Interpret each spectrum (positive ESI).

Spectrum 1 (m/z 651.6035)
strong (>30%): 308.2952 [C20H38NO+]
medium (5-30%): 273.2529 [C15H33N2O2+] 291.2690 [C20H35O+] 325.3016
weak (<5%): 95.0855 [C7H11+] 97.0987 109.1013 128.1133 139.1195 177.1642 273.2700 324.2947 325.2816
Ion formula probably C40H79N2O4+. (p = 0.86). RT 7.7 min.

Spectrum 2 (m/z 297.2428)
strong (>30%): 183.1385 [C11H19O2+]
medium (5-30%): 55.0207 55.0569 57.0357 57.0719 67.0565 69.0720 71.0169 79.0558 [C6H7+] 81.0709 [C6H9+] 83.0497 [C5H7O+] 83.0856 [C6H11+] 93.0707 [C7H9+] 95.0861 [C7H11+] 107.0858 [C8H11+] 109.1019 [C8H13+] 121.1018 [C9H13+] 123.1178 [C9H15+] 135.1186 [C10H15+] 141.1283 [C9H17O+] 153.1288 [C10H17O+] 169.1602 [C11H21O+] 233.2269 [C17H29+] 243.2103 [C18H27+] 251.2392 [C17H31O+] 261.2201 [C18H29O+] 279.2374
weak (<5%): 43.0582 71.0862 [C5H11+] 73.0289 91.0556 97.1031 139.1119 [C9H15O+] 149.1337 151.1482 [C11H19+] 248.9875
Ion formula C18H33O3+; adduct and structure open. This scan alone may not settle the call. (p = 0.96). RT 7.7 min.

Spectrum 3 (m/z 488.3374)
strong (>30%): 379.3006 [C27H39O+]
medium (5-30%): 81.0688 [C6H9+] 95.0865 [C7H11+] 107.0846 [C8H11+] 109.0990 119.0857 [C9H11+] 153.0169 153.0218 159.1201 173.0838 173.1312 [C13H17+] 187.1449 197.1410 205.1636 217.1597 [C15H21O+] 333.1107 361.3055 395.2907 403.1091 404.1143 404.1229 425.3312 425.3500 435.3504 453.3252 453.3456 471.3553
weak (<5%): 80.0496 [C5H6N+] 105.0695 133.0960 149.1325 161.1349 175.1454 195.0825 [C14H11O+]
Ion formula probably C29H46NO5+. (p = 0.57). RT 7.7 min.

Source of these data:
Source given for the study: unidentified soil organisms
MS platform: TripleTOF 5600
Study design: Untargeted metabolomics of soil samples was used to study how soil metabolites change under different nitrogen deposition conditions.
Method: positive mode, TripleTOF 5600
Material: soil
Project: Nitrogen deposition soil samples
